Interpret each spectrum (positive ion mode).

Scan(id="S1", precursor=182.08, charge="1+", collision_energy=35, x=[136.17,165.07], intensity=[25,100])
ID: Composition C9H12NO3+; not identified further. This scan alone may not settle the call. Observed at 12.1 min.

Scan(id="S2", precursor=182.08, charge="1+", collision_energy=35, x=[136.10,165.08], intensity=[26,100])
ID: [M+H]+ of C9H11NO3; best candidate, uncertain: Tyrosine, NC(Cc1ccc(O)cc1)C(=O)O. This scan alone may not settle the call. Estimated probability 0.56. Observed at 12.0 min.
Structure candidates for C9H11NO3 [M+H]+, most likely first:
Tyrosine, NC(Cc1ccc(O)cc1)C(=O)O (56%)
none of these (44%)

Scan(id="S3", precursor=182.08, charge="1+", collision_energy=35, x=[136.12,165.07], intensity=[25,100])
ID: Composition C9H12NO3+; not identified further. This scan alone may not settle the call. Observed at 12.1 min.

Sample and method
The study covers: Solanum lycopersicum, Solanum peruvianum, Solanum pennellii, Solanum galapagense
MS platform: LTQ-FT (Thermo Fisher Scientific)
Sample metadata: organism: Solanum pimpinellifolium; tissue: fruit; cultivar: LA1589
Title: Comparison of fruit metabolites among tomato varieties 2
